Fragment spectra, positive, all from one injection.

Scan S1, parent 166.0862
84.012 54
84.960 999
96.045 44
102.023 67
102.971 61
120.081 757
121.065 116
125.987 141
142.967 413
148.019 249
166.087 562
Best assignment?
Ion formula C9H12NO2+; adduct and structure open. Retention 11.4 min.

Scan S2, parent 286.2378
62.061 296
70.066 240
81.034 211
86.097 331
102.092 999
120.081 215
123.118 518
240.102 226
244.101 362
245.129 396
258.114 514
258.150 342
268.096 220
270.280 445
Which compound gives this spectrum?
Best ion formula, uncertain: C16H32NO3+. Retention 11.4 min.

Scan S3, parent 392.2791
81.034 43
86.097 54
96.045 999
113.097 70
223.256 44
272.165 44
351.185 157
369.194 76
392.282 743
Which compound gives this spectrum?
Formula candidates: C23H38NO4+ (score 0.93, explains 59%). If C23H38NO4+: fragment formulas: 113.097 C7H13O+, 96.045 C5H6NO+, 86.097 C5H12N+, 81.034 C5H5O+. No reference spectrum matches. Retention 11.4 min.

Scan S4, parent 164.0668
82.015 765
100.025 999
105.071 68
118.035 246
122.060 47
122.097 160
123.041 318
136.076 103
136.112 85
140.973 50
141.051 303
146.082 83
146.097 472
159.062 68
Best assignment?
By mass alone: 105.071 C8H9+. Formula: undetermined. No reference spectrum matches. Retention 11.4 min.

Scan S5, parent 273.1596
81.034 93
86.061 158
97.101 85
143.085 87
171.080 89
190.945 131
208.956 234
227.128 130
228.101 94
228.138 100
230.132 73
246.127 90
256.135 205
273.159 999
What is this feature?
Losses from the precursor: NH3 to 256.135. By mass alone: 97.101 C7H13+, 86.061 C4H8NO+, 81.034 C5H5O+. Formula: undetermined. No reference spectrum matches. Retention 11.4 min.

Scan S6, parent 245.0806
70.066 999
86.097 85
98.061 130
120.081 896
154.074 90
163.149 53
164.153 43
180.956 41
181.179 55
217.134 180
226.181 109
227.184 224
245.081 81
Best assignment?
By mass alone: 98.061 C5H8NO+, 86.097 C5H12N+, 70.066 C4H8N+. Formula: undetermined. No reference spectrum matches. Retention 11.4 min.

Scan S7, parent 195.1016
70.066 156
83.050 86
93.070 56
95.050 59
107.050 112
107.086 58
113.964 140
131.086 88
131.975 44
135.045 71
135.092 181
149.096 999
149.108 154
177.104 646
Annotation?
Losses from the precursor: CH2O2 to 149.096. By mass alone: 149.108 C9H13N2+, 149.096 C10H13O+, 135.092 C8H11N2+, 131.086 C10H11+, 107.086 C8H11+, 107.050 C7H7O+, 95.050 C6H7O+, 93.070 C7H9+, 83.050 C5H7O+, 70.066 C4H8N+. Formula: undetermined. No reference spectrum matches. Retention 11.4 min.

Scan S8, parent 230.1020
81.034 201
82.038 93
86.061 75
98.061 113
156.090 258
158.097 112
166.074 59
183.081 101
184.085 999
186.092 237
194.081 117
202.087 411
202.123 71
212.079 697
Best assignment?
Best ion formula, uncertain: C10H16NO5+. This spectrum alone may not be enough to confirm it. Retention 11.4 min.

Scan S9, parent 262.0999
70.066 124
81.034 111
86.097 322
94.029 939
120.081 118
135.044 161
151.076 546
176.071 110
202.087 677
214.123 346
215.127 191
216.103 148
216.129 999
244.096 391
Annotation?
By mass alone: 120.081 C8H10N+, 94.029 C5H4NO+, 81.034 C5H5O+, 70.066 C4H8N+. Formula: undetermined. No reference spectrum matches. Retention 11.4 min.

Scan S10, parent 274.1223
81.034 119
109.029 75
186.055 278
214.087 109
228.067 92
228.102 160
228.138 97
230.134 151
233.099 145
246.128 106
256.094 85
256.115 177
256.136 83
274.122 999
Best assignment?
Losses from the precursor: CO to 246.128, CO2 to 230.134. By mass alone: 109.029 C6H5O2+, 81.034 C5H5O+. Formula: undetermined. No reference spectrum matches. Retention 11.4 min.

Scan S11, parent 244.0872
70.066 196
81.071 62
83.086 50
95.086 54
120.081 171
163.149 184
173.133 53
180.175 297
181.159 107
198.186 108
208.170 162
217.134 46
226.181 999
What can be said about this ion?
By mass alone: 120.081 C8H10N+, 95.086 C7H11+, 81.071 C6H9+, 70.066 C4H8N+. Formula: undetermined. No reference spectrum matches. Retention 11.4 min.

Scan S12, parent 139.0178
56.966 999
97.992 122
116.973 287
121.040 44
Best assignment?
Reads as inorganic or metal-containing ion. (p = 0.80). Retention 11.4 min.

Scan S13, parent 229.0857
81.034 252 C5H5O+
141.070 44 C11H9+
151.087 183
155.086 295 C12H11+
165.070 67 C13H9+
183.081 999 C13H11O+
193.098 128
211.076 705 C14H11O2+
211.109 44
Identity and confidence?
C14H13O3+; most likely C14H12O3 as [M+H]+. No structure assigned. (p = 0.88). Retention 11.4 min.

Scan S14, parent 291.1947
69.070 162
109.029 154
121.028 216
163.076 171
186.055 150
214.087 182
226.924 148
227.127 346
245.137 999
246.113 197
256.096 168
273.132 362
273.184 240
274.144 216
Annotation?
Best ion formula, uncertain: C18H27O3+. A better scan would help confirm this. Much of the strong signal is not assigned to this ion. Retention 11.4 min.

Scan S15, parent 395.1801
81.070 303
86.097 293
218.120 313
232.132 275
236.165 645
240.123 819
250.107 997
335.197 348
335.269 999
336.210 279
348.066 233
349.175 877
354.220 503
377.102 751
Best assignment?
By mass alone: 86.097 C5H12N+, 81.070 C6H9+. Formula: undetermined. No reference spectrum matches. Retention 11.4 min.

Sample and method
Source given for the study: cereal vinegar sediment (food)
Instrument: Q Exactive HF-X
Material: cereal vinegar sediment
Extract: 80% methanol
Method: positive mode, HSS T3, Q Exactive HF-X
Project: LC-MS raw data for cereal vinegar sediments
Tags: cereal vinegar sediment, LC-MS
